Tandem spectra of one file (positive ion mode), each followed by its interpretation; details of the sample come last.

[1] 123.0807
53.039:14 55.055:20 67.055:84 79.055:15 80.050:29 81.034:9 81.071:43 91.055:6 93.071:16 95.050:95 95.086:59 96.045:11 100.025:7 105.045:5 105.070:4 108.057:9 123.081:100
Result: Likely formula C8H10O ([M+H]+, ion C8H11O+). Confidence 0.74. CE 27.5.
Peak formulas, by exact mass: 123.081 = precursor | 105.070 = C8H9+ (H2O lost) | 95.086 = C7H11+ (CO lost) | 95.050 = C6H7O+ (C2H4 lost) | 93.071 = C7H9+ (CH2O lost) | 91.055 = C7H7+ (CH4O lost) | 81.071 = C6H9+ (C2H2O lost) | 81.034 = C5H5O+ (C3H6 lost) | 79.055 = C6H7+ (C2H4O lost) | 67.055 = C5H7+ (C3H4O lost) | 55.055 = C4H7+ (C4H4O lost) | 53.039 = C4H5+ (C4H6O lost)

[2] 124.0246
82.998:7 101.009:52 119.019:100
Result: Reads as magnesium adduct ion (MgC4H6NO2+). Confidence 0.91. CE 27.5.

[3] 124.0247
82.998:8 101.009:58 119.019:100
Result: Reads as magnesium adduct ion (MgC4H6NO2+). Confidence 0.91. CE 27.5.

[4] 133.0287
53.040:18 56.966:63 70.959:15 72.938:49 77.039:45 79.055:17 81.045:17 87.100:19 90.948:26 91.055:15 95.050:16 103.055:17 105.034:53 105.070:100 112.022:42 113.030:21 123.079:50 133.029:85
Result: Ion formula probably C8H5O2+. Some main peaks are unassigned, so the spectrum may be mixed. CE 27.5.

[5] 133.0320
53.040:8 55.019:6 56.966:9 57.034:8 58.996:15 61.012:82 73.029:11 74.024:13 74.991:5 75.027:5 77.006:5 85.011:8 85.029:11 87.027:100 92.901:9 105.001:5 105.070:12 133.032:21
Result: Likely formula C5H8O2S ([M+H]+, ion C5H9O2S+). Confidence 0.89. CE 27.5.
Peak formulas, by exact mass: 133.032 = precursor | 105.001 = C3H5O2S+ (C2H4 lost) | 87.027 = C4H7S+ (CH2O2 lost) | 85.029 = C4H5O2+ (CH4S lost) | 85.011 = C4H5S+ (CH4O2 lost) | 77.006 = C2H5OS+ (C3H4O lost) | 74.991 = C2H3OS+ (C3H6O lost) | 73.029 = C3H5O2+ (C2H4S lost) | 61.012 = C2H5S+ (C3H4O2 lost) | 58.996 = C2H3S+ (C3H6O2 lost) | 57.034 = C3H5O+ (C2H4OS lost) | 55.019 = C3H3O+ (C2H6OS lost) | 53.040 = C4H5+ (CH4O2S lost)
Ranked candidates for C5H8O2S [M+H]+: 3-methylsulfanyloxolan-2-one, CSC1CCOC1=O (42%) | not listed (58%)

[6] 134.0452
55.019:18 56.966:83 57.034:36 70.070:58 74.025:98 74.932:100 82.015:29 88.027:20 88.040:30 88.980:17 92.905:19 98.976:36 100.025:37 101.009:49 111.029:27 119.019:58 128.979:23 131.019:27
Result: Ion formula probably C4H8NO4+. The call may need more than this one scan. Some main peaks are unassigned, so the spectrum may be mixed. CE 27.5.

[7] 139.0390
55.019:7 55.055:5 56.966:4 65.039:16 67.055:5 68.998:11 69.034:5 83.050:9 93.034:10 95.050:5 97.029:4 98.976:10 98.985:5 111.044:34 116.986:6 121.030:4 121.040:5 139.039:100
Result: Likely formula C7H6O3 ([M+H]+, ion C7H7O3+). Confidence 0.84. CE 27.5.
Peak formulas, by exact mass: 139.039 = precursor | 121.030 = C7H5O2+ (H2O lost) | 111.044 = C6H7O2+ (CO lost) | 97.029 = C5H5O2+ (C2H2O lost) | 95.050 = C6H7O+ (CO2 lost) | 93.034 = C6H5O+ (CH2O2 lost) | 83.050 = C5H7O+ (C2O2 lost) | 69.034 = C4H5O+ (C3H2O2 lost) | 68.998 = C3HO2+ (C4H6O lost) | 67.055 = C5H7+ (C2O3 lost) | 65.039 = C5H5+ (C2H2O3 lost) | 55.055 = C4H7+ (C3O3 lost) | 55.019 = C3H3O+ (C4H4O2 lost)
Ranked candidates for C7H6O3 [M+H]+: 3,6-dihydroxycyclohepta-2,4,6-trien-1-one, O=c1cc(O)ccc(O)c1 (13%) | 6-methyl-4-oxopyran-2-carbaldehyde, Cc1cc(=O)cc(C=O)o1 (10%) | 2-ethenyl-3-hydroxypyran-4-one, C=Cc1occc(=O)c1O (6%) | 3-ethenyl-4-hydroxypyran-2-one, C=Cc1c(O)ccoc1=O (4%) | not listed (67%)

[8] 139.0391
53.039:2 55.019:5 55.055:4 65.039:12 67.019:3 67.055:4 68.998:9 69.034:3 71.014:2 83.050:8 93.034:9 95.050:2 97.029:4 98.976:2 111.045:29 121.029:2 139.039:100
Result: Likely formula C7H6O3 ([M+H]+, ion C7H7O3+). Confidence 0.86. CE 27.5.
Peak formulas, by exact mass: 139.039 = precursor | 121.029 = C7H5O2+ (H2O lost) | 111.045 = C6H7O2+ (CO lost) | 97.029 = C5H5O2+ (C2H2O lost) | 95.050 = C6H7O+ (CO2 lost) | 93.034 = C6H5O+ (CH2O2 lost) | 83.050 = C5H7O+ (C2O2 lost) | 71.014 = C3H3O2+ (C4H4O lost) | 69.034 = C4H5O+ (C3H2O2 lost) | 68.998 = C3HO2+ (C4H6O lost) | 67.055 = C5H7+ (C2O3 lost) | 67.019 = C4H3O+ (C3H4O2 lost) | 65.039 = C5H5+ (C2H2O3 lost) | 55.055 = C4H7+ (C3O3 lost) | 55.019 = C3H3O+ (C4H4O2 lost) | 53.039 = C4H5+ (C3H2O3 lost)
Ranked candidates for C7H6O3 [M+H]+: 3,6-dihydroxycyclohepta-2,4,6-trien-1-one, O=c1cc(O)ccc(O)c1 (14%) | 6-methyl-4-oxopyran-2-carbaldehyde, Cc1cc(=O)cc(C=O)o1 (10%) | 2-ethenyl-3-hydroxypyran-4-one, C=Cc1occc(=O)c1O (6%) | 3-ethenyl-4-hydroxypyran-2-one, C=Cc1c(O)ccoc1=O (4%) | not listed (66%)

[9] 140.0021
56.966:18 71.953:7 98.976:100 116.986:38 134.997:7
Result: Reads as inorganic or metal-containing ion. Confidence 0.80. CE 27.5.

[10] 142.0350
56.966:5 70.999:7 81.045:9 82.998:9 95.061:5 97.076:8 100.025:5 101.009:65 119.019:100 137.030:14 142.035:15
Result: No annotation. CE 27.5.

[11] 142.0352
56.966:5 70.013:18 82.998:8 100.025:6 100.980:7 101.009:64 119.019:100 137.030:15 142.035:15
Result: Reads as magnesium adduct ion (MgC4H8NO3+). Confidence 0.95. CE 27.5.

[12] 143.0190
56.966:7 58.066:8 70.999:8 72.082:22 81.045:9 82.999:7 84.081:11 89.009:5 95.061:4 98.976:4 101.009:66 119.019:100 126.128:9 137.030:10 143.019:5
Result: Reads as magnesium adduct ion (MgC4H7O4+). Confidence 0.52. CE 27.5.

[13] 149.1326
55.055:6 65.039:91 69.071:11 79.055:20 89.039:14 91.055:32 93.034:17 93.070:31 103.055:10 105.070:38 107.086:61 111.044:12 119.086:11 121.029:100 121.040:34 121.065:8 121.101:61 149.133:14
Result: Ion formula C11H17+; adduct and structure open. Confidence 1.00. CE 27.5.
Peak formulas, by exact mass: 149.133 = precursor | 121.101 = C9H13+ (C2H4 lost) | 119.086 = C9H11+ (C2H6 lost) | 107.086 = C8H11+ (C3H6 lost) | 105.070 = C8H9+ (C3H8 lost) | 93.070 = C7H9+ (C4H8 lost) | 91.055 = C7H7+ (C4H10 lost) | 79.055 = C6H7+ (C5H10 lost) | 69.071 = C5H9+ (C6H8 lost) | 65.039 = C5H5+ (C6H12 lost) | 55.055 = C4H7+ (C7H10 lost)

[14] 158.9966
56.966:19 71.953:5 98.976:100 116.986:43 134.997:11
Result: Reads as inorganic or metal-containing ion. Confidence 0.80. CE 27.5.

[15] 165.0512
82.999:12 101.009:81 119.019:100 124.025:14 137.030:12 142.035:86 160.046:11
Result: Reads as magnesium adduct ion (MgC6H9N2O2+). Confidence 0.65. CE 27.5.

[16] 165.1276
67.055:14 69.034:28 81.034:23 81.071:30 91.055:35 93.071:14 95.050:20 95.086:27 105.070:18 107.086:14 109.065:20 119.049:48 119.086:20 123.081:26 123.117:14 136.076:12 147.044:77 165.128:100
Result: Precursor loses C2H2O to 123.117, C3H6 to 123.081, C2H6O to 119.086, C4H8 to 109.065. Fragments with one fitting formula: 123.117 C9H15+, 123.081 C8H11O+, 119.086 C9H11+, 109.065 C7H9O+, 107.086 C8H11+, 105.070 C8H9+, 95.086 C7H11+, 95.050 C6H7O+, 93.071 C7H9+, 91.055 C7H7+, 81.071 C6H9+. CE 27.5.

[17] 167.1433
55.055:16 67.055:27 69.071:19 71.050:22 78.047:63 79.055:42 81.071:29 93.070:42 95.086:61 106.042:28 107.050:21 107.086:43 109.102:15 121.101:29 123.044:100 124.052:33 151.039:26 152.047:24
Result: Likely formula C11H18O ([M+H]+, ion C11H19O+). Confidence 0.96. CE 27.5.
Peak formulas, by exact mass: 121.101 = C9H13+ (C2H6O lost) | 109.102 = C8H13+ (C3H6O lost) | 107.086 = C8H11+ (C3H8O lost) | 95.086 = C7H11+ (C4H8O lost) | 93.070 = C7H9+ (C4H10O lost) | 81.071 = C6H9+ (C5H10O lost) | 79.055 = C6H7+ (C5H12O lost) | 78.047 = C6H6+• | 71.050 = C4H7O+ (C7H12 lost) | 69.071 = C5H9+ (C6H10O lost) | 67.055 = C5H7+ | 55.055 = C4H7+
Ranked candidates for C11H18O [M+H]+: 2-(4-methylcyclohex-3-en-1-yl)but-3-en-2-ol, C=CC(C)(O)C1CC=C(C)CC1 (25%) | Nopol, CC1(C)C2CC=C(CCO)C1C2 (5%) | not listed (70%)

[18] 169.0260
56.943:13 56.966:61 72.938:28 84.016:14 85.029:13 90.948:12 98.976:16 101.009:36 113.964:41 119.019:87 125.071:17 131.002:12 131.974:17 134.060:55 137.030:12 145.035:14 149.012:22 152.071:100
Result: Fragments with one fitting formula: 85.029 C4H5O2+. CE 27.5.

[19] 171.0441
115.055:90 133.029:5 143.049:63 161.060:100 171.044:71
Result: Ion formula C11H7O2+; adduct and structure open. Confidence 0.99. CE 27.5.
Peak formulas, by exact mass: 171.044 = precursor | 143.049 = C10H7O+ (CO lost) | 133.029 = C8H5O2+ (C3H2 lost) | 115.055 = C9H7+ (C2O2 lost)
Ranked candidates for C11H8O3 [M+H-H2O]+: Not named, CC1=C(O)C(=O)c2ccccc2C1=O (6%) | Plumbagin, CC1=CC(=O)c2c(O)cccc2C1=O (4%) | not listed (90%)

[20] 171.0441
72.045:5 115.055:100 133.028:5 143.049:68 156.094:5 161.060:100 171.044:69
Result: Ion formula C11H7O2+; adduct and structure open. Confidence 0.99. CE 27.5.
Peak formulas, by exact mass: 171.044 = precursor | 143.049 = C10H7O+ (CO lost) | 133.028 = C8H5O2+ (C3H2 lost) | 115.055 = C9H7+ (C2O2 lost)
Ranked candidates for C11H8O3 [M+H-H2O]+: Not named, CC1=C(O)C(=O)c2ccccc2C1=O (6%) | Plumbagin, CC1=CC(=O)c2c(O)cccc2C1=O (4%) | not listed (90%)

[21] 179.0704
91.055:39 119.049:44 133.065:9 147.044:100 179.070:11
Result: [M+H]+ of C10H10O3; best candidate, uncertain: Methyl 4-hydroxycinnamate, COC(=O)C=Cc1ccc(O)cc1. Confidence 0.68. CE 27.5.
Peak formulas, by exact mass: 179.070 = precursor | 147.044 = C9H7O2+ (CH4O lost) | 133.065 = C9H9O+ (CH2O2 lost) | 119.049 = C8H7O+ (C2H4O2 lost) | 91.055 = C7H7+ (C3H4O3 lost)
Ranked candidates for C10H10O3 [M+H]+: Methyl 4-hydroxycinnamate, COC(=O)C=Cc1ccc(O)cc1 (68%) | not listed (32%)

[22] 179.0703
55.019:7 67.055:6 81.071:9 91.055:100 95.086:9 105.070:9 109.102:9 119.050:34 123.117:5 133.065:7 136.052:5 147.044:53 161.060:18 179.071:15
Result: [M+H]+ of C10H10O3; best candidate, uncertain: Methyl 4-hydroxycinnamate, COC(=O)C=Cc1ccc(O)cc1. Confidence 0.65. CE 27.5.
Peak formulas, by exact mass: 179.071 = precursor | 161.060 = C10H9O2+ (H2O lost) | 147.044 = C9H7O2+ (CH4O lost) | 133.065 = C9H9O+ (CH2O2 lost) | 119.050 = C8H7O+ (C2H4O2 lost) | 105.070 = C8H9+ (C2H2O3 lost) | 95.086 = C7H11+ (C3O3 lost) | 91.055 = C7H7+ (C3H4O3 lost) | 81.071 = C6H9+ (C4H2O3 lost) | 67.055 = C5H7+ | 55.019 = C3H3O+
Ranked candidates for C10H10O3 [M+H]+: Methyl 4-hydroxycinnamate, COC(=O)C=Cc1ccc(O)cc1 (65%) | not listed (35%)

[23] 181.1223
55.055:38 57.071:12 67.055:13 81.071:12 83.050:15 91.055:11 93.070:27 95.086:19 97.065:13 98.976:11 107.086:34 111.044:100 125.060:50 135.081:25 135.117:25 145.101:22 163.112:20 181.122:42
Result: Likely formula C11H16O2 ([M+H]+, ion C11H17O2+). Confidence 0.84. CE 27.5.
Peak formulas, by exact mass: 181.122 = precursor | 163.112 = C11H15O+ (H2O lost) | 145.101 = C11H13+ (2 H2O lost) | 135.117 = C10H15+ (CH2O2 lost) | 135.081 = C9H11O+ (C2H6O lost) | 125.060 = C7H9O2+ (C4H8 lost) | 111.044 = C6H7O2+ (C5H10 lost) | 107.086 = C8H11+ (C3H6O2 lost) | 97.065 = C6H9O+ (C5H8O lost) | 95.086 = C7H11+ (C4H6O2 lost) | 93.070 = C7H9+ (C4H8O2 lost) | 91.055 = C7H7+ (C4H10O2 lost) | 83.050 = C5H7O+ (C6H10O lost) | 81.071 = C6H9+ | 67.055 = C5H7+ | 57.071 = C4H9+ | 55.055 = C4H7+

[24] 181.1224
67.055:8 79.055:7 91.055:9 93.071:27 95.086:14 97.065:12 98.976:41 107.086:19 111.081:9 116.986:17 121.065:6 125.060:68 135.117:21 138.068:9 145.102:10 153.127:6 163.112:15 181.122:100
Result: Likely formula C11H16O2 ([M+H]+, ion C11H17O2+). Confidence 0.73. CE 27.5.
Peak formulas, by exact mass: 181.122 = precursor | 163.112 = C11H15O+ (H2O lost) | 153.127 = C10H17O+ (CO lost) | 145.102 = C11H13+ (2 H2O lost) | 138.068 = C8H10O2+• | 135.117 = C10H15+ (CH2O2 lost) | 125.060 = C7H9O2+ (C4H8 lost) | 121.065 = C8H9O+ (C3H8O lost) | 111.081 = C7H11O+ (C4H6O lost) | 107.086 = C8H11+ (C3H6O2 lost) | 97.065 = C6H9O+ (C5H8O lost) | 95.086 = C7H11+ (C4H6O2 lost) | 93.071 = C7H9+ (C4H8O2 lost) | 91.055 = C7H7+ (C4H10O2 lost) | 79.055 = C6H7+ | 67.055 = C5H7+
Ranked candidates for C11H16O2 [M+H]+: Dihydroactinidiolide, CC1(C)CCCC2(C)OC(=O)C=C12 (9%) | 4-(4-methylpent-3-enyl)-2,3-dihydropyran-6-one, CC(C)=CCCC1=CC(=O)OCC1 (7%) | 3-hexyl-5-methylidenefuran-2-one, C=C1C=C(CCCCCC)C(=O)O1 (5%) | not listed (79%)

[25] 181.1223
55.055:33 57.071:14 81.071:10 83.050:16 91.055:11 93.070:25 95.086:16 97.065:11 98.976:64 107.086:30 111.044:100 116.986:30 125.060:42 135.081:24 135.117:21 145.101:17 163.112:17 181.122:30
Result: Likely formula C11H16O2 ([M+H]+, ion C11H17O2+). Confidence 0.73. CE 27.5.
Peak formulas, by exact mass: 181.122 = precursor | 163.112 = C11H15O+ (H2O lost) | 145.101 = C11H13+ (2 H2O lost) | 135.117 = C10H15+ (CH2O2 lost) | 135.081 = C9H11O+ (C2H6O lost) | 125.060 = C7H9O2+ (C4H8 lost) | 111.044 = C6H7O2+ (C5H10 lost) | 107.086 = C8H11+ (C3H6O2 lost) | 97.065 = C6H9O+ (C5H8O lost) | 95.086 = C7H11+ (C4H6O2 lost) | 93.070 = C7H9+ (C4H8O2 lost) | 91.055 = C7H7+ (C4H10O2 lost) | 83.050 = C5H7O+ (C6H10O lost) | 81.071 = C6H9+ | 57.071 = C4H9+ | 55.055 = C4H7+
Ranked candidates for C11H16O2 [M+H]+: Dihydroactinidiolide, CC1(C)CCCC2(C)OC(=O)C=C12 (9%) | 4-(4-methylpent-3-enyl)-2,3-dihydropyran-6-one, CC(C)=CCCC1=CC(=O)OCC1 (7%) | 3-hexyl-5-methylidenefuran-2-one, C=C1C=C(CCCCCC)C(=O)O1 (5%) | not listed (79%)

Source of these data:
Species named by the depositors: Arundina graminifolia
Acquired on: Q Exactive
Title: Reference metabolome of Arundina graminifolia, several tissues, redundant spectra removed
